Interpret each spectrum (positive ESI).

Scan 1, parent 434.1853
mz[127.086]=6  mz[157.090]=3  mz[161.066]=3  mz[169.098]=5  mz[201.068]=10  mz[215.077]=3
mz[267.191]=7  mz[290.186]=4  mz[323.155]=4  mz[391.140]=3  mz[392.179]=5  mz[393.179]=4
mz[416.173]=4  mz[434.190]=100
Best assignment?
Mass differences fit H2O to 416.173. No confident formula. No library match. Elutes at 1.2 min.

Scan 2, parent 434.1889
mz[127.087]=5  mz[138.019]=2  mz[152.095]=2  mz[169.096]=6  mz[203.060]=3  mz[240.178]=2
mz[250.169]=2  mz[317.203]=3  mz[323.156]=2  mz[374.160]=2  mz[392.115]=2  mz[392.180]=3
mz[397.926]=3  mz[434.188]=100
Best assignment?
[M+H]+ of C25H27N3O2S; best candidate, uncertain: Brexpiprazole, O=c1ccc2ccc(OCCCCN3CCN(c4cccc5sccc45)CC3)cc2[nH]1. Elutes at 1.1 min.

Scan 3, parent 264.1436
mz[86.094]=9  mz[131.056]=6  mz[132.100]=5  mz[182.117]=5 [C10H16NO2+ (loss of CH6O4)]  mz[200.128]=29 [C10H18NO3+ (loss of CH2O2 + H2O)]  mz[201.131]=4
mz[218.137]=14  mz[228.121]=28 [C11H18NO4+ (loss of 2 H2O)]  mz[229.119]=3  mz[246.133]=100 [C11H20NO5+ (loss of H2O)]  mz[247.134]=8  mz[264.143]=18 [C11H22NO6+ precursor]
Best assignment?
C11H22NO6+; most likely C11H21NO6 as [M+H]+. No structure assigned. A better scan would help confirm this. Elutes at 0.6 min.
Structure candidates for C11H21NO6 [M+H]+, most likely first: 17% CC(C)CC(NCC(=O)C(O)C(O)CO)C(=O)O; 5% CC(C)CC(NCC1(O)OCC(O)C1O)C(=O)O (in silico); 78% none of these

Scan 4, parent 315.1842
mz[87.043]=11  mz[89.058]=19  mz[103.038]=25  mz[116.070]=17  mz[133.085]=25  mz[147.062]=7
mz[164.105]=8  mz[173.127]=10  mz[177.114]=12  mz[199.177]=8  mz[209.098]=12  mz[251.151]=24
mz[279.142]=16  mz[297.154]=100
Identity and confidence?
Likely magnesium adduct ion: MgC15H31O3S+. Elutes at 2.4 min.

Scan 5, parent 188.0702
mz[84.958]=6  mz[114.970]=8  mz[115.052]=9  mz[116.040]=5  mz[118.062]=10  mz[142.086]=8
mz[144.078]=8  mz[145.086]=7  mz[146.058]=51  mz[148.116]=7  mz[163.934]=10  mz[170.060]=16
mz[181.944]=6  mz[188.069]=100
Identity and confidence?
Composition C11H10NO2+; not identified further. Elutes at 2.1 min.

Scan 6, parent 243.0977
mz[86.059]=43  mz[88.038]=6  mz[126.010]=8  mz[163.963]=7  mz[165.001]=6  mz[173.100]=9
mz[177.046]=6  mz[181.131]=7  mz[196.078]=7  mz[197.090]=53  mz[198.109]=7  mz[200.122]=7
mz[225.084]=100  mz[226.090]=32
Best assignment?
Tentative composition C10H15N2O5+. A better scan would help confirm this. Elutes at 0.7 min.

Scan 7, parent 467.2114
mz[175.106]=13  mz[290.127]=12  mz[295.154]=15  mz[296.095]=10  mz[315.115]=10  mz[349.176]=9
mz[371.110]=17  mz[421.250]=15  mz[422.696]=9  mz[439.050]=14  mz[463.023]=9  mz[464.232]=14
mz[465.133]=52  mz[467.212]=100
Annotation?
Tentative composition C18H36NaO12+. A better scan would help confirm this. Some main peaks are unassigned, so the spectrum may be mixed. Elutes at 2.3 min.

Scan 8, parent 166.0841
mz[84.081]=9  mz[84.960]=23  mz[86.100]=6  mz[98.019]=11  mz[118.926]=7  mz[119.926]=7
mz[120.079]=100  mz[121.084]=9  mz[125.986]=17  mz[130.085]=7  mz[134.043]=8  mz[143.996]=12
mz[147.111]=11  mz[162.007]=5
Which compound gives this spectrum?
Mass differences fit CH2O2 to 120.079. Low-mass fragments fit 84.081 C5H10N+. No confident formula. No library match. Elutes at 0.9 min.

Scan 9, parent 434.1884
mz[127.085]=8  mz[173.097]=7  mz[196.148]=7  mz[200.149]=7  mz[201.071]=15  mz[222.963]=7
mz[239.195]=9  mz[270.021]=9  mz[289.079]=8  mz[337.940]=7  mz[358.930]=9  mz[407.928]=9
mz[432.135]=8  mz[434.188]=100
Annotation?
Tentative composition C23H29N3NaO2S+. A better scan would help confirm this. Elutes at 0.9 min.

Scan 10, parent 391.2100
mz[86.096]=11 [C5H12N+]  mz[128.105]=9  mz[149.022]=10  mz[164.104]=17  mz[229.152]=21  mz[230.137]=92 [C11H20NO4+]
mz[248.148]=10 [C11H22NO5+]  mz[307.167]=30 [C16H23N2O4+ (loss of CH8O4)]  mz[308.176]=9  mz[355.186]=100 [C17H27N2O6+ (loss of 2 H2O)]  mz[356.182]=10  mz[373.196]=29 [C17H29N2O7+ (loss of H2O)]
mz[374.196]=18  mz[391.206]=58 [C17H31N2O8+ precursor]
Identity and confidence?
C17H31N2O8+; most likely C17H30N2O8 as [M+H]+. No structure assigned. A better scan would help confirm this. Elutes at 2.3 min.
Structure candidates for C17H30N2O8 [M+H]+, most likely first: 13% CC(C)CC(NCC(=O)C(O)C(O)C(O)CO)C(=O)N1CCCC1C(=O)O (in silico); 87% none of these

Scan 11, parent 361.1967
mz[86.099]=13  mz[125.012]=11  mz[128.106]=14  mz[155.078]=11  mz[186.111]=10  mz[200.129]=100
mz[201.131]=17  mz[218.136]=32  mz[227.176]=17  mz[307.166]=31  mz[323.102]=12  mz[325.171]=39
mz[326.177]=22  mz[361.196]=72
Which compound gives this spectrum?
Tentative composition C16H29N2O7+. A better scan would help confirm this. Elutes at 2.3 min.

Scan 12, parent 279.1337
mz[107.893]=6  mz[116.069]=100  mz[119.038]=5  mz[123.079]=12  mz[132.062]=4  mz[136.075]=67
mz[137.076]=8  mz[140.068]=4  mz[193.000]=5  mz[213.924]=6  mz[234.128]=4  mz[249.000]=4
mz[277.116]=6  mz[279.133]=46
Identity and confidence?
Composition C14H19N2O4+; not identified further. A better scan would help confirm this. Elutes at 2.1 min.

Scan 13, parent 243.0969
mz[85.931]=6  mz[86.061]=21  mz[93.071]=6  mz[121.062]=6  mz[126.011]=18  mz[152.122]=8
mz[187.855]=6  mz[197.090]=41  mz[207.079]=9  mz[212.109]=7  mz[225.032]=7  mz[225.086]=100 [C10H13N2O4+ (loss of H2O)]
mz[226.093]=17  mz[243.097]=18 [C10H15N2O5+ precursor]
Identity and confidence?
Likely Thymidine, Cc1cn(C2CC(O)C(CO)O2)c(=O)[nH]c1=O (C10H14N2O5, [M+H]+). A better scan would help confirm this. Elutes at 0.7 min.
Structure candidates for C10H14N2O5 [M+H]+, most likely first: 77% Thymidine, Cc1cn(C2CC(O)C(CO)O2)c(=O)[nH]c1=O; 3% CC=C1C(=O)NC(=O)N1C1CC(O)C(CO)O1; 20% none of these

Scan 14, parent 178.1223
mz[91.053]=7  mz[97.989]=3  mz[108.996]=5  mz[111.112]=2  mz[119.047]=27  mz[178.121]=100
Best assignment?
Composition C11H16NO+; not identified further. Elutes at 1.9 min.

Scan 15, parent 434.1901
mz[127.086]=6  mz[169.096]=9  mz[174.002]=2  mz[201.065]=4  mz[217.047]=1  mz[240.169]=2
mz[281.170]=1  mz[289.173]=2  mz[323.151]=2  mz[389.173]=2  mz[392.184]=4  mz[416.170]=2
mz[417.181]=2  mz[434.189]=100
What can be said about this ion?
No confident formula. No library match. Elutes at 1.5 min.

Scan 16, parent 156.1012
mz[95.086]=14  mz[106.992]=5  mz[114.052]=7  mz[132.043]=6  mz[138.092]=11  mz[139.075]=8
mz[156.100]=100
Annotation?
Composition C8H14NO2+; not identified further. Elutes at 2.3 min.

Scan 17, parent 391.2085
mz[116.071]=15 [C5H10NO2+]  mz[128.104]=12  mz[170.120]=12  mz[212.130]=13 [C14H16N2+•]  mz[221.083]=13  mz[229.156]=18 [C11H21N2O3+]
mz[230.138]=100 [C11H20NO4+]  mz[307.158]=21  mz[308.166]=23  mz[355.189]=72  mz[356.184]=14  mz[366.192]=13
mz[373.198]=99 [C17H29N2O7+ (loss of H2O)]  mz[391.207]=94 [C17H31N2O8+ precursor]
Identity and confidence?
C17H31N2O8+; most likely C17H30N2O8 as [M+H]+. No structure assigned. A better scan would help confirm this. Elutes at 2.2 min.
Structure candidates for C17H30N2O8 [M+H]+, most likely first: 14% CC(C)CC(NCC(=O)C(O)C(O)C(O)CO)C(=O)N1CCCC1C(=O)O (in silico); 86% none of these

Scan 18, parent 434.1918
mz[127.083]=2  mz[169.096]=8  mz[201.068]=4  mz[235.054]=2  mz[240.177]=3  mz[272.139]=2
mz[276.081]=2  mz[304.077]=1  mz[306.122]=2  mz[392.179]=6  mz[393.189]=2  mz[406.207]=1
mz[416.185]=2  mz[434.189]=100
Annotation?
Mass differences fit C2H2O to 392.179, C6H10O5 to 272.139. No confident formula. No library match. Elutes at 1.6 min.

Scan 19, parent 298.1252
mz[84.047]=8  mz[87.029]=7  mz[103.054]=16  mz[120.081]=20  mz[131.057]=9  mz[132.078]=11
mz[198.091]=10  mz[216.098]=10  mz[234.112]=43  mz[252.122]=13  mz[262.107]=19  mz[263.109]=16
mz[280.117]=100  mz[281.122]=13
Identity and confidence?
Low-mass fragments fit 120.081 C8H10N+, 103.054 C8H7+. No confident formula. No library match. Elutes at 1.5 min.

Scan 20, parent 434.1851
mz[126.053]=8 [C4H9NNaO2+]  mz[127.086]=8 [C6H11N2O+]  mz[146.164]=12 [C7H20N3+]  mz[169.093]=7 [C6H14N2NaO2+]  mz[176.033]=5  mz[201.064]=6 [C11H9N2O2+]
mz[240.201]=6  mz[305.130]=6  mz[325.159]=14 [C19H26NaOS+]  mz[338.939]=5  mz[355.020]=6  mz[379.980]=7
mz[392.171]=6  mz[434.186]=100 [C23H29N3NaO2S+ precursor]
Annotation?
[M+Na]+ of C23H29N3O2S; a weak lead is Acetophenazine, CC(=O)c1ccc2c(c1)N(CCCN1CCN(CCO)CC1)c1ccccc1S2 or something close to it. A better scan would help confirm this. Elutes at 0.9 min.
Structure candidates for C23H29N3O2S [M+Na]+, most likely first: 26% Acetophenazine, CC(=O)c1ccc2c(c1)N(CCCN1CCN(CCO)CC1)c1ccccc1S2; 74% none of these

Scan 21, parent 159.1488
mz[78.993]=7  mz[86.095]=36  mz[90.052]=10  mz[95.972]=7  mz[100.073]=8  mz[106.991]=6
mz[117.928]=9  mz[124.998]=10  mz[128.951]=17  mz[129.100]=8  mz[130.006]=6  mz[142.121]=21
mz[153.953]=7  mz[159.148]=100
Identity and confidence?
C8H19N2O+; most likely C8H18N2O as [M+H]+. No structure assigned. Elutes at 0.7 min.

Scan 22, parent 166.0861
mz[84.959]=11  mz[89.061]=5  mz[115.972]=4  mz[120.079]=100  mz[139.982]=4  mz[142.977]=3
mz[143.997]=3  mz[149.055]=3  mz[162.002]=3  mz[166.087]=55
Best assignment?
Composition C9H12NO2+; not identified further. A better scan would help confirm this. Elutes at 0.9 min.

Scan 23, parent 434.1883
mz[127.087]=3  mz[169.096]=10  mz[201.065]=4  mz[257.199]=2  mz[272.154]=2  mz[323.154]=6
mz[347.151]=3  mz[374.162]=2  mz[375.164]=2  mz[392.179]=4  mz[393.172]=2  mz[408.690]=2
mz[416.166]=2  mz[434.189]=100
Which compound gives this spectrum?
Mass differences fit C2H2O to 392.179. Low-mass fragments fit 127.087 C6H11N2O+. No confident formula. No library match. Elutes at 1.5 min.

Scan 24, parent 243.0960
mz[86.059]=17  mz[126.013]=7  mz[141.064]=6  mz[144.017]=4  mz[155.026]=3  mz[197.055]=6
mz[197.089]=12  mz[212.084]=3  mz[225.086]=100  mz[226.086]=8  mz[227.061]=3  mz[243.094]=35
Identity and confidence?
Mass differences fit H2O to 225.086, CH2O2 to 197.089. Candidate ion formulas, none certain: C10H15N2O5+, score 0.78. Top candidate: [M+H]+ of C10H14N2O5. If C10H15N2O5+: peaks explained: 225.086 C10H13N2O4+, 197.055 C8H9N2O4+, 86.059 C4H8NO+. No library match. Elutes at 0.7 min.

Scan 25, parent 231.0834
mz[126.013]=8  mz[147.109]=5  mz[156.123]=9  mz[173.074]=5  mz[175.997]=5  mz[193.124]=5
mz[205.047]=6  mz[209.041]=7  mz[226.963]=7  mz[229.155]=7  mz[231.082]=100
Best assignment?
Tentative composition C8H16NaO6+. Another ion of the same compound would help confirm this. Elutes at 2.0 min.

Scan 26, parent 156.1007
mz[81.069]=4 [C6H9+ (loss of C2H5NO2)]  mz[86.024]=4 [C3H4NO2+ (loss of C5H10)]  mz[95.085]=18 [C7H11+ (loss of CH3NO2)]  mz[96.087]=2  mz[98.098]=2  mz[110.061]=5 [C6H8NO+ (loss of C2H6O)]
mz[110.097]=4 [C7H12N+ (loss of CH2O2)]  mz[115.958]=2  mz[119.008]=3  mz[121.067]=3  mz[124.996]=2  mz[138.088]=7
mz[139.076]=16  mz[156.101]=100 [C8H14NO2+ precursor]
What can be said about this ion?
C8H14NO2+; most likely C8H13NO2 as [M+H]+. No structure assigned. A better scan would help confirm this. Elutes at 2.3 min.
Structure candidates for C8H13NO2 [M+H]+, most likely first: 6% 6-amino-2-methylcyclohex-3-ene-1-carboxylic acid, CC1C=CCC(N)C1C(=O)O; 4% 5-(hydroxymethyl)-5-prop-2-enylpyrrolidin-2-one, C=CCC1(CO)CCC(=O)N1; 4% N-hydroxy-2-methylcyclohex-3-ene-1-carboxamide, CC1C=CCCC1C(=O)NO; 86% none of these

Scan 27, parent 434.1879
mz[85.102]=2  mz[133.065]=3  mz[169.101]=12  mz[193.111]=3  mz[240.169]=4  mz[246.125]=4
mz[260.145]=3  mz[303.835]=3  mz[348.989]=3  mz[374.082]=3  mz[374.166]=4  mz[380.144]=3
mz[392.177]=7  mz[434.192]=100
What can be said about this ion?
Mass differences fit C2H2O to 392.177, C2H4O2 to 374.166. Low-mass fragments fit 169.101 C13H13+, 85.102 C6H13+. Candidate ion formulas, none certain: C25H28N3O2S+, score 0.18. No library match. Elutes at 1.0 min.

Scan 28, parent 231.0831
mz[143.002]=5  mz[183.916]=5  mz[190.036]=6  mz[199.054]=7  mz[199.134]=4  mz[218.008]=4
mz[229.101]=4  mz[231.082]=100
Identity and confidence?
Tentative composition C8H16NaO6+. Another ion of the same compound would help confirm this. Elutes at 1.8 min.

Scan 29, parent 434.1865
mz[136.015]=5  mz[146.027]=6 [C5H8NO2S+]  mz[150.004]=6  mz[169.097]=15 [C8H13N2O2+]  mz[202.078]=5  mz[217.051]=9
mz[218.098]=10  mz[239.176]=5  mz[273.041]=5  mz[301.163]=5 [C19H25OS+]  mz[415.152]=5  mz[416.176]=24 [C23H27N3NaOS+ (loss of H2O)]
mz[419.155]=5  mz[434.188]=100 [C23H29N3NaO2S+ precursor]
What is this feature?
[M+Na]+ of C23H29N3O2S; a weak lead is Acetophenazine, CC(=O)c1ccc2c(c1)N(CCCN1CCN(CCO)CC1)c1ccccc1S2 or something close to it. A better scan would help confirm this. Elutes at 0.9 min.
Structure candidates for C23H29N3O2S [M+Na]+, most likely first: 31% Acetophenazine, CC(=O)c1ccc2c(c1)N(CCCN1CCN(CCO)CC1)c1ccccc1S2; 69% none of these

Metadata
Species: Homo sapiens
Acquired on: maXis
Study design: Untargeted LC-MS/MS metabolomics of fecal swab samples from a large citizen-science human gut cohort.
Clinical group: unhealthy (not otherwise specified)
Extract: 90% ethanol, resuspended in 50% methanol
Material: feces
Project: AmericanGut3K dataset
MassIVE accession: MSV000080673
